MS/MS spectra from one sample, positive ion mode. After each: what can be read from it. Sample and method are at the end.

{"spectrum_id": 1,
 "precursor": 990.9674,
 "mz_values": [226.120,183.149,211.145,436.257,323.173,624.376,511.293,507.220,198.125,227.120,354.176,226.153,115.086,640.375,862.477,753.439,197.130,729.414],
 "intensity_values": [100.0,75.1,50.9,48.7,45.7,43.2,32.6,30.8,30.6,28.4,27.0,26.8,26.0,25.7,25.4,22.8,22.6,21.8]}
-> Small ions: 115.086 C5H11N2O+. RT = 5.0 min

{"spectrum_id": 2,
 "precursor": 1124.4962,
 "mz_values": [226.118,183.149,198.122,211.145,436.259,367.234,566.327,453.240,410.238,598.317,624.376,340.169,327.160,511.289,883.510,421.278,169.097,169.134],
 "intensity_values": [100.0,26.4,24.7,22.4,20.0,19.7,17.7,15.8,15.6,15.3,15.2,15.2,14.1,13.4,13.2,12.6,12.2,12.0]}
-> Small ions: 169.134 C9H17N2O+. RT = 5.1 min

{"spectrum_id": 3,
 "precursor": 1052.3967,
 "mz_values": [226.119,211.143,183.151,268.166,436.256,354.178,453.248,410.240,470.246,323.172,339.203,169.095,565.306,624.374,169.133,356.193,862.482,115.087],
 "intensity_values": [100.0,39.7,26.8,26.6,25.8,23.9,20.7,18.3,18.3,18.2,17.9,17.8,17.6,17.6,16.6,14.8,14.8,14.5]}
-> Small ions: 115.087 C5H11N2O+. RT = 5.1 min

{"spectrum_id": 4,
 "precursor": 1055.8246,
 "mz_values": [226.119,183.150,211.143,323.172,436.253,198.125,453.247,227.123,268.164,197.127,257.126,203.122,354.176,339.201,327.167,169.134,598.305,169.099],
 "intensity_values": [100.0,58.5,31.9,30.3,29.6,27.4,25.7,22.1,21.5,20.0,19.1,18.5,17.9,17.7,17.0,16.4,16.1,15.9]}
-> Small ions: 169.134 C9H17N2O+. RT = 5.1 min

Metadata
Sample origin: Homo sapiens
Instrument: maXis
Method: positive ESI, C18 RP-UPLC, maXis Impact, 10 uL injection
Clinical group: healthy
Extract: methanol-water (4:1)
Material: breast milk
